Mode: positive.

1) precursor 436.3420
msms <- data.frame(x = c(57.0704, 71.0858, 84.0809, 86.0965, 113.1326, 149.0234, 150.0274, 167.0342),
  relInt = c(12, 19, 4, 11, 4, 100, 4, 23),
  label = c("C4H9+", "C5H11+", NA, NA, "C8H17+", "C8H5O3+", NA, "C8H7O4+"))
-> C26H46NO4+; most likely C26H42O4 as [M+NH4]+. No structure assigned. (p = 0.91). Elutes at 1.6 min.
Ranked candidates for C26H42O4 [M+NH4]+: Dinonyl phthalate, CCCCCCCCCOC(=O)c1ccccc1C(=O)OCCCCCCCCC 0.11 | Octyl decyl phthalate, CCCCCCCCCCOC(=O)c1ccccc1C(=O)OCCCCCCCC 0.05 | 1-O-heptyl 2-O-undecyl benzene-1,2-dicarboxylate, CCCCCCCCCCCOC(=O)c1ccccc1C(=O)OCCCCCCC 0.04 | bis(2-ethylheptyl) benzene-1,2-dicarboxylate, CCCCCC(CC)COC(=O)c1ccccc1C(=O)OCC(CC)CCCCC 0.03 | other 0.77

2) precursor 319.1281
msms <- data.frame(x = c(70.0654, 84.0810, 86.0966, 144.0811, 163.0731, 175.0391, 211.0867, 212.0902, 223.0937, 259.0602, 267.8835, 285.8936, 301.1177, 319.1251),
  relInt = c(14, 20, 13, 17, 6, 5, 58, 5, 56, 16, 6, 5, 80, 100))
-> Mass differences fit H2O to 301.1177. Low-mass fragments fit 144.0811 C10H10N+, 86.0966 C5H12N+, 84.0810 C5H10N+, 70.0654 C4H8N+. Possible markers: 86.0966 (leucine or isoleucine immonium), 84.0810 (lysine or pipecolate immonium), 70.0654 (proline immonium). Elutes at 1.5 min.

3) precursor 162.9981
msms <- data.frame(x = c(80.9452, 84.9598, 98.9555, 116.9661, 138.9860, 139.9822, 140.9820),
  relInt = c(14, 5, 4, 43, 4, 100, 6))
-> Reads as inorganic or metal-containing ion. (p = 0.80). Elutes at 1.3 min.

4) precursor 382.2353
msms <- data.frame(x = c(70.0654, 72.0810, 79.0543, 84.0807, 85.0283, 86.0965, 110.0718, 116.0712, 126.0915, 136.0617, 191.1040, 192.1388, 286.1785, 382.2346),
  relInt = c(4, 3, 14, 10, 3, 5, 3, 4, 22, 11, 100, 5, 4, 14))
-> Low-mass fragments fit 126.0915 C7H12NO+, 84.0807 C5H10N+, 79.0543 C6H7+. Elutes at 1.7 min.

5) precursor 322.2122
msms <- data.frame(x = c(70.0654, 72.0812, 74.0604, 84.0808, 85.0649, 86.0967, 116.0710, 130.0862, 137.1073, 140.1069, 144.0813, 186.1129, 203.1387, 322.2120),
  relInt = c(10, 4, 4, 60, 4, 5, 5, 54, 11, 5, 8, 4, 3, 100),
  label = c("C4H8N+", "C4H10N+", "C3H8NO+", "C5H10N+", "C5H9O+", "C5H12N+", "C5H10NO2+", "C6H12NO2+", "C8H13N2+", "C8H14NO+", "C10H10N+", "C9H16NO3+", "C9H19N2O3+", "C17H28N3O3+ precursor"))
-> Tentative composition C17H28N3O3+. (p = 0.51). Elutes at 1.3 min.

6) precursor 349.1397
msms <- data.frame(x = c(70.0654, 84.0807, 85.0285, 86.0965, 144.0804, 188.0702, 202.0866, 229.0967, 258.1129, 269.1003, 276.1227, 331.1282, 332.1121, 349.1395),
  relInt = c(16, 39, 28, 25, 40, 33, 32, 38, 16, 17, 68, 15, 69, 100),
  label = c("C4H8N+", "C5H10N+", "C4H5O2+", "C5H12N+", "C10H10N+", "C11H10NO2+", "C12H12NO2+", "C13H13N2O2+", "C15H16NO3+ loss of C2H5NO3", NA, "C15H18NO4+ loss of C2H3NO2", "C17H19N2O5+ loss of H2O", "C17H18NO6+ loss of NH3", "C17H21N2O6+ precursor"))
-> Tentative composition C17H21N2O6+. (p = 0.89). Elutes at 1.5 min.

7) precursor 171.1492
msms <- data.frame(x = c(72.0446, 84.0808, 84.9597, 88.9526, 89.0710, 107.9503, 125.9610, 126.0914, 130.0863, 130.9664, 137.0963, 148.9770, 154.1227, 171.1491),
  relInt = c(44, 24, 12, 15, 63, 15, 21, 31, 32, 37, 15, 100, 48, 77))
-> Tentative composition C9H19N2O+. Elutes at 1.6 min.

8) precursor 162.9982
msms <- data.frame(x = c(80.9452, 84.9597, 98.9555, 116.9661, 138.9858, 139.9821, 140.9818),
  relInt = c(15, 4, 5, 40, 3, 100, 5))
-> Reads as inorganic or metal-containing ion. (p = 0.80). Elutes at 1.6 min.

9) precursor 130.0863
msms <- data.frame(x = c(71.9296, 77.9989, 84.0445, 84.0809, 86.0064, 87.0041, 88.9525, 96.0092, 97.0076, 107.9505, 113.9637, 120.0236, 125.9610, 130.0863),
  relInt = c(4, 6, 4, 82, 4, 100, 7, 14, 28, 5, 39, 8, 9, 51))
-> C6H12NO2+; most likely C6H11NO2 as [M+H]+. No structure assigned. Much of the strong signal is not assigned to this ion. Elutes at 1.4 min.

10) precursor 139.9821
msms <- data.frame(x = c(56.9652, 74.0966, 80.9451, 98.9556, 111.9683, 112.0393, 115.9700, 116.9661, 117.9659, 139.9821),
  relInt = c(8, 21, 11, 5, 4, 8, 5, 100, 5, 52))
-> Reads as inorganic or metal-containing ion. A better scan would help confirm this. (p = 0.78). Elutes at 1.4 min.

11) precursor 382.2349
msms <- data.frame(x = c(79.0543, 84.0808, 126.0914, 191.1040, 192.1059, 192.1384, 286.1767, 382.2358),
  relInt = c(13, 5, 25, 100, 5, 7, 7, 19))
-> Low-mass fragments fit 126.0914 C7H12NO+, 79.0543 C6H7+. Elutes at 1.4 min.

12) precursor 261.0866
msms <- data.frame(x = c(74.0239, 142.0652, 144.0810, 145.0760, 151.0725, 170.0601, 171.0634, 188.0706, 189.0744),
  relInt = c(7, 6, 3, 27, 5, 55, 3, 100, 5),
  label = c("C2H4NO2+", "C10H8N+", NA, "C9H9N2+", NA, "C11H8NO+ loss of C2H5NO3", NA, "C11H10NO2+ loss of C2H3NO2", NA))
-> Likely O=C(O)C1Cc2c([nH]c3ccccc23)C(C(=O)O)N1 (C13H12N2O4, [M+H]+). (p = 0.72). Elutes at 1.6 min.
Ranked candidates for C13H12N2O4 [M+H]+: O=C(O)C1Cc2c([nH]c3ccccc23)C(C(=O)O)N1 0.72 | other 0.28

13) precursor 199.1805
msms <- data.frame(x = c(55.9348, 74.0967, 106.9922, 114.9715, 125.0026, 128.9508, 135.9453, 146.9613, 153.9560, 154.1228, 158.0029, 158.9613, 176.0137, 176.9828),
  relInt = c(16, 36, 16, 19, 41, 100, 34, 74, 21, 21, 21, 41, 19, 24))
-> C11H23N2O+; most likely C11H22N2O as [M+H]+. No structure assigned. Much of the strong signal is not assigned to this ion. Elutes at 1.5 min.

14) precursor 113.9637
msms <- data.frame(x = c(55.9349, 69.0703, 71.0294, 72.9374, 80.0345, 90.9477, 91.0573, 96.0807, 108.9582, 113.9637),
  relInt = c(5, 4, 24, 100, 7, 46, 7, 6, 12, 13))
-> Probably not a sample metabolite as such: iron adduct ion, FeC2H4NO+. (p = 0.97). Elutes at 1.4 min.

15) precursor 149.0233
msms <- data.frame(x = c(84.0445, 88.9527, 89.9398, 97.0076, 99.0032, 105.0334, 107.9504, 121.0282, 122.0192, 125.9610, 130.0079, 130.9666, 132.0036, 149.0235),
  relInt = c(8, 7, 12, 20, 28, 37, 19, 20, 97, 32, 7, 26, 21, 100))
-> Tentative composition C8H5O3+. The call may need more than this one scan. Elutes at 1.7 min.

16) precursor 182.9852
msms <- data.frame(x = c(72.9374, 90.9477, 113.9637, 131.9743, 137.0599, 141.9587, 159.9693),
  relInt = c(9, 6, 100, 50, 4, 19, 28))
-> Reads as inorganic or metal-containing ion. (p = 0.80). Elutes at 1.6 min.

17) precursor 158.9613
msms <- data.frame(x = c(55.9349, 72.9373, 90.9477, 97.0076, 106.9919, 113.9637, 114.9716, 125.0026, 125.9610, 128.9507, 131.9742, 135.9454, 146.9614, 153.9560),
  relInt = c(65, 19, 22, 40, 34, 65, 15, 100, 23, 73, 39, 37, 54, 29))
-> Reads as inorganic or metal-containing ion. (p = 0.80). Elutes at 1.4 min.

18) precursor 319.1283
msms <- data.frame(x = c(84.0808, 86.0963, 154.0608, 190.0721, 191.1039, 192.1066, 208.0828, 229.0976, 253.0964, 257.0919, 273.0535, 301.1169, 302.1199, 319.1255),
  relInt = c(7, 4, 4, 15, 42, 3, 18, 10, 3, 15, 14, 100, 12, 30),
  label = c("C5H10N+", NA, NA, NA, NA, NA, NA, "C13H13N2O2+ loss of C3H6O3", NA, "C14H13N2O3+ loss of C2H6O2", NA, "C16H17N2O4+ loss of H2O", NA, "C16H19N2O5+ precursor"))
-> Tentative composition C16H19N2O5+. This ion alone may not settle the call. (p = 0.55). Elutes at 1.2 min.

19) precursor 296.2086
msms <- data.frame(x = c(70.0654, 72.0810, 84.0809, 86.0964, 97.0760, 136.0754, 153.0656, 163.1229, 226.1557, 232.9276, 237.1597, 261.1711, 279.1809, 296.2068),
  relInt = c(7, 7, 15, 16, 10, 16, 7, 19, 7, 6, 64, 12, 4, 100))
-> Candidate ion formulas, none certain: C14H26N5O2+ (81% of fragment height). If right, neutral C14H25N5O2, [M+H]+. Assuming C14H26N5O2+: peaks explained: 279.1809 C14H23N4O2+, 261.1711 C14H21N4O+, 237.1597 C13H21N2O2+, 226.1557 C11H20N3O2+, 163.1229 C10H15N2+, 153.0656 C7H9N2O2+, 136.0754 C8H10NO+, 97.0760 C5H9N2+, 86.0964 C5H12N+, 84.0809 C5H10N+, 72.0810 C4H10N+, 70.0654 C4H8N+. Mass differences fit H2O + NH3 to 261.1711. Elutes at 1.3 min.

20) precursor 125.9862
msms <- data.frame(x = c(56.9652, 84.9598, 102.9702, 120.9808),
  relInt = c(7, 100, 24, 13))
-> Probably not a sample metabolite as such: calcium adduct ion, CaC3H4NO2+. (p = 0.65). Elutes at 1.3 min.

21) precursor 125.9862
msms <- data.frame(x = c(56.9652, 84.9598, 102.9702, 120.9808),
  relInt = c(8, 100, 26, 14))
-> Probably not a sample metabolite as such: calcium adduct ion, CaC3H4NO2+. (p = 0.65). Elutes at 1.6 min.

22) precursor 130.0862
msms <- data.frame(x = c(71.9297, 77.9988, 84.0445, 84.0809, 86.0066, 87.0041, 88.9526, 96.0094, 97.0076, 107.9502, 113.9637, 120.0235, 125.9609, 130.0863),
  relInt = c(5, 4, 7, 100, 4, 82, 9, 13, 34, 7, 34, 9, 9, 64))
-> C6H12NO2+; most likely C6H11NO2 as [M+H]+. No structure assigned. Elutes at 1.7 min.

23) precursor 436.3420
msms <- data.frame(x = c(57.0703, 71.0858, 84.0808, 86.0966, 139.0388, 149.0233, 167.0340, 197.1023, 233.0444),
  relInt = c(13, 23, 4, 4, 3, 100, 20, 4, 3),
  label = c("C4H9+", "C5H11+", NA, NA, NA, "C8H5O3+", "C8H7O4+", NA, NA))
-> C26H46NO4+; most likely C26H42O4 as [M+NH4]+. No structure assigned. Class: Benzene and substituted derivatives. (p = 0.91). Elutes at 1.3 min.
Ranked candidates for C26H42O4 [M+NH4]+: Dinonyl phthalate, CCCCCCCCCOC(=O)c1ccccc1C(=O)OCCCCCCCCC 0.11 | Octyl decyl phthalate, CCCCCCCCCCOC(=O)c1ccccc1C(=O)OCCCCCCCC 0.05 | 1-O-heptyl 2-O-undecyl benzene-1,2-dicarboxylate, CCCCCCCCCCCOC(=O)c1ccccc1C(=O)OCCCCCCC 0.04 | bis(2-ethylheptyl) benzene-1,2-dicarboxylate, CCCCCC(CC)COC(=O)c1ccccc1C(=O)OCC(CC)CCCCC 0.03 | other 0.77

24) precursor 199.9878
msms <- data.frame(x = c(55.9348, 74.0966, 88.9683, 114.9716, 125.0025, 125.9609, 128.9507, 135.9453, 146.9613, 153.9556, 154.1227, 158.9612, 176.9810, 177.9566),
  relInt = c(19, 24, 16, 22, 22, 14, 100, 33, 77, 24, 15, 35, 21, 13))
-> Reads as inorganic or metal-containing ion. (p = 0.80). Elutes at 1.7 min.

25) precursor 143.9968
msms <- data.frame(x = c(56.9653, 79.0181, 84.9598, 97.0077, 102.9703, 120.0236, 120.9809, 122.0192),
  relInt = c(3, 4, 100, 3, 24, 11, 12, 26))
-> Reads as inorganic or metal-containing ion. A better scan would help confirm this. (p = 0.78). Elutes at 1.6 min.

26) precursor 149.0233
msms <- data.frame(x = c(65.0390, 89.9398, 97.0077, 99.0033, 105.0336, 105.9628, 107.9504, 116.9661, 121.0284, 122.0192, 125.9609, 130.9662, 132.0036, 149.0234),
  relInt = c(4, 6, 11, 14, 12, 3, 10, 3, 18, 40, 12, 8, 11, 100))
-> Tentative composition C8H5O3+. Possibly formed in the source. Elutes at 1.5 min.

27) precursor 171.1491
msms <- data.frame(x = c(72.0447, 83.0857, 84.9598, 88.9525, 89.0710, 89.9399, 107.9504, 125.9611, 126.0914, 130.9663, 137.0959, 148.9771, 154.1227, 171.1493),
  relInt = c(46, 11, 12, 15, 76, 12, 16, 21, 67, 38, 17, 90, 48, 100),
  label = c("C3H6NO+ loss of C6H13N", "C6H11+ loss of C3H8N2O", NA, NA, "C3H9N2O+ loss of C6H10", NA, NA, NA, "C7H12NO+ loss of C2H7N", NA, NA, NA, "C9H16NO+ loss of NH3", "C9H19N2O+ precursor"))
-> C9H19N2O+; most likely C9H18N2O as [M+H]+. No structure assigned. (p = 0.83). Elutes at 1.4 min.

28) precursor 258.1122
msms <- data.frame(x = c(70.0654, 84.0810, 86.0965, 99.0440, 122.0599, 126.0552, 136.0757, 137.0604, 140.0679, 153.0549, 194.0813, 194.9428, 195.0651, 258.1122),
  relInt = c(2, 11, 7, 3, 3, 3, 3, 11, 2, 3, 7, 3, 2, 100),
  label = c("C4H8N+", "C5H10N+", NA, "C5H7O2+", "C7H8NO+", "C6H8NO2+", "C8H10NO+", "C8H9O2+", NA, "C8H9O3+", "C10H12NO3+ loss of C5H4", NA, NA, "C15H16NO3+ precursor"))
-> Tentative composition C15H16NO3+. (p = 0.82). Elutes at 1.3 min.

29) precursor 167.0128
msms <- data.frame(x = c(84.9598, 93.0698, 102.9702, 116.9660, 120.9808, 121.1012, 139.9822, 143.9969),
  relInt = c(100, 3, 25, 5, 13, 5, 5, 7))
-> Reads as inorganic or metal-containing ion. (p = 0.80). Elutes at 1.5 min.

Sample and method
Organism or sample type: Homo sapiens
MS platform: Q Exactive
Material: stool
Treatment: stored dry (no buffer)
Method: C18 RP UHPLC positive, Q Exactive
Project: Neurogerm Core buffer-stored samples.
MassIVE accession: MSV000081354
